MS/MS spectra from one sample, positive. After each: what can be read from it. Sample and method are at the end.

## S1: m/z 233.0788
81.0702	42	C6H9+
95.0492	45	C6H7O+
95.0856	96	C7H11+
97.0649	31	C6H9O+
99.0441	71	C5H7O2+
109.0649	36	C7H9O+
151.0755	40	C9H11O2+ (loss of C2H3NaO2)
153.0909	33	C9H13O2+ (loss of C2HNaO2)
179.1067	41
181.0863	51	C10H13O3+ (loss of CHNaO)
197.0814	41	C10H13O4+ (loss of CHNa)
197.1177	30
199.0965	46
233.0791	100	C11H14NaO4+ (precursor)
Annotation: Tentative composition C11H14NaO4+. A better scan would help confirm this. Confidence 0.87. tR 1.3 min.

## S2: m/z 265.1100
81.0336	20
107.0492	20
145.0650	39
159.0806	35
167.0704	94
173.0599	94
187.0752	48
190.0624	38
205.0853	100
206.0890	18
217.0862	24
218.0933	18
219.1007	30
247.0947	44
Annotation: Reads as calcium adduct ion (CaC11H19N3O2+). Confidence 0.55. tR 1.4 min.

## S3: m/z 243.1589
95.0492	100	C6H7O+
99.0442	25	C5H7O2+
102.0914	34
107.0856	13	C8H11+
109.0649	27	C7H9O+
121.1013	13
123.0806	25
123.1169	14	C9H15+
141.0913	12	C8H13O2+
149.0963	40	C10H13O+ (loss of C3H10O3)
153.0912	33	C9H13O2+ (loss of C4H10O2)
193.1387	44
202.1076	18
207.1384	21	C13H19O2+ (loss of 2 H2O)
Annotation: Ion C13H23O4+, likely [M+H]+ of C13H22O4; structure open. Confidence 0.87. tR 1.3 min.

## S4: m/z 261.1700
95.0492	100	C6H7O+
98.9754	19
99.0441	15	C5H7O2+
109.0648	27	C7H9O+
116.9859	13
123.0805	14
127.0754	23	C7H11O2+
141.0909	10	C8H13O2+
149.0962	23	C10H13O+
151.0754	23
153.0912	53
170.0926	17
209.1173	23	C12H17O3+ (loss of CH8O2)
227.1275	11	C12H19O4+ (loss of CH6O)
Annotation: Tentative composition C13H25O5+. Confidence 0.61. tR 1.3 min.

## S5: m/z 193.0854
56.9653	12
58.0656	33
59.0496	11	C3H7O+
101.0345	12
105.0700	35	C8H9+ (loss of C3H4O3)
119.0856	17	C9H11+ (loss of C2H2O3)
133.0649	42	C9H9O+ (loss of C2H4O2)
135.0441	100	C8H7O2+ (loss of C3H6O)
135.0804	12
147.0805	28	C10H11O+ (loss of CH2O2)
161.0599	41	C10H9O2+ (loss of CH4O)
175.0754	15	C11H11O2+ (loss of H2O)
189.0437	18
193.0846	48	C11H13O3+ (precursor)
Annotation: Ion C11H13O3+, likely [M+H-H2O]+ of C11H14O4; structure open. A better scan would help confirm this. Confidence 0.81. tR 1.4 min.

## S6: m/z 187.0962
79.0544	10	C6H7+
81.0700	21	C6H9+
95.0855	35	C7H11+ (loss of C2H4O4)
105.0699	12	C8H9+ (loss of CH6O4)
123.0804	100
124.0839	9
127.0390	44	C6H7O3+ (loss of C3H8O)
129.0910	44	C7H13O2+ (loss of C2H2O2)
141.0547	17	C7H9O3+ (loss of C2H6O)
141.0910	22	C8H13O2+ (loss of CH2O2)
142.1591	17
151.0754	34	C9H11O2+ (loss of 2 H2O)
155.0340	88
169.0862	17	C9H13O3+ (loss of H2O)
Annotation: Ion C9H15O4+, likely [M+H]+ of C9H14O4; structure open. Confidence 0.86. tR 1.4 min.

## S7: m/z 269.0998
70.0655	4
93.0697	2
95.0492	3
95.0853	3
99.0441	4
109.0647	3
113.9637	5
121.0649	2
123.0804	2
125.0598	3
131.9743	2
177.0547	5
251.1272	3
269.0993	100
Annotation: Low-mass fragments fit 95.0853 C7H11+, 93.0697 C7H9+, 70.0655 C4H8N+. Possible markers: 70.0655 (proline immonium). tR 1.4 min.

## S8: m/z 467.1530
97.0287	2	C5H5O2+
115.0390	3	C5H7O3+
123.0441	7	C7H7O2+
139.0394	12	C7H7O3+
155.0701	5	C8H11O3+
165.0552	2	C9H9O3+
179.0703	4	C10H11O3+
185.0423	6	C6H10NaO5+
223.0944	17	C10H16NaO4+
267.1203	28	C12H20NaO5+
291.0863	12
304.0912	6	C14H17NaO6+•
305.0988	9	C14H18NaO6+
467.1521	100	C20H28NaO11+ (precursor)
Annotation: Tentative composition C20H28NaO11+. A better scan would help confirm this. Confidence 0.71. tR 1.3 min.
Ranked candidates for C20H28O11 [M+Na]+: C=CC1C(OC2OC(CO)C(O)C(O)C2O)OC=C(C(=O)OC)C1C=CCC(=O)OC (0.13); other (0.87)

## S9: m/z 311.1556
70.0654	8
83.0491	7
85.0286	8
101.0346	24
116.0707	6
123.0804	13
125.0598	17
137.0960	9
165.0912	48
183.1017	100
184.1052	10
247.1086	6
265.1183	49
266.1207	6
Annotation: Low-mass fragments fit 116.0707 C5H10NO2+, 85.0286 C4H5O2+, 70.0654 C4H8N+. tR 1.4 min.

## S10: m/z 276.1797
81.0700	50	C6H9+
84.0809	77	C5H10N+
95.0491	46	C6H7O+
99.0442	52	C5H7O2+
99.0806	59	C6H11O+
109.0649	60	C7H9O+
130.0869	54	C6H12NO2+
174.1028	47	C12H14O+•
176.1183	77	C12H16O+•
181.0858	74	C10H13O3+ (loss of C3H13NO2)
195.1019	52	C11H15O3+ (loss of C2H11NO2)
223.0973	77
230.1390	64	C11H20NO4+ (loss of C2H6O)
241.1075	100
Annotation: Tentative composition C13H26NO5+. This ion alone may not settle the call. Confidence 0.78. tR 1.3 min.

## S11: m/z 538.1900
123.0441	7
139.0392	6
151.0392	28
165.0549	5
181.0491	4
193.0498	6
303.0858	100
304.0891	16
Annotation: Candidate ion formulas, none certain: C25H32NO12+, score 0.29. tR 1.4 min.

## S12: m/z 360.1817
70.0655	24
85.0286	17	C4H5O2+
105.0336	48	C7H5O+
123.0439	32	C7H7O2+
127.0390	12	C6H7O3+
129.0184	23	C5H5O4+
139.0390	29	C7H7O3+
163.0754	100	C10H11O2+
164.0793	11
177.0186	13	C9H5O4+
181.0496	54	C9H9O4+
185.0811	12	C9H13O4+
201.0430	12	C11H7NO3+•
295.0999	17
Annotation: Tentative composition C20H26NO5+. A better scan would help confirm this. Confidence 0.89. tR 1.3 min.

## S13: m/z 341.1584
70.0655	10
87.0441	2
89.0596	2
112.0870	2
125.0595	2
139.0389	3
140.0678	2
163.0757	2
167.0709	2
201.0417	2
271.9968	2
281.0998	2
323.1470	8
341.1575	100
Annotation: Precursor loses H2O to 323.1470. Low-mass fragments fit 89.0596 C4H9O2+, 87.0441 C4H7O2+, 70.0655 C4H8N+. Possible markers: 89.0596 (polyethylene glycol unit), 70.0655 (proline immonium). tR 1.3 min.

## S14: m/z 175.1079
58.0292	7	C2H4NO+
59.0496	3
73.0399	10	C2H5N2O+
101.0346	100	C3H5N2O2+ (loss of C4H10O)
101.0710	4	C4H9N2O+ (loss of C3H6O2)
102.0378	3
104.0706	5	C4H10NO2+ (loss of C3H5NO)
129.0659	20	C5H9N2O2+ (loss of C2H6O)
141.0911	11
175.1079	24	C7H15N2O3+ (precursor)
Annotation: Ion C7H15N2O3+, likely [M+H]+ of C7H14N2O3; structure open. Confidence 0.86. tR 1.3 min.
Ranked candidates for C7H14N2O3 [M+H]+: 4,5-diethoxyimidazolidin-2-one, CCOC1NC(=O)NC1OCC (0.34); other (0.66)

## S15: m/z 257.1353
58.0657	11	C3H8N+
70.0655	10	C4H8N+
95.0492	18
99.0441	19	C5H7O2+
101.0346	39	C3H5N2O2+
104.0707	57	C4H10NO2+
109.0649	11
112.0508	10	C4H6N3O+
126.0299	26	C4H4N3O2+
132.1021	16	C6H14NO2+
135.0803	10
183.0514	15	C6H7N4O3+ (loss of C3H10N2)
239.1269	11	C9H15N6O2+ (loss of H2O)
257.1368	100	C9H17N6O3+ (precursor)
Annotation: Tentative composition C9H17N6O3+. Confidence 0.58. tR 1.4 min.
Ranked candidates for C9H16N6O3 [M+H]+: Decarbamoylsaxitoxin, NC1=NC23C(N1)C(CO)N=C(N)N2CCC3(O)O (0.38); Nc1nc(N)nc(NC2CC(CO)C(O)C2O)n1 (0.03); other (0.59)

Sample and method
Source: Homo sapiens
Acquired on: Q Exactive
Sample: extract: ethanol-water (9:1); time: day 2; method: C18 reverse phase, positive ESI, Q Exactive; material: oral cavity swab
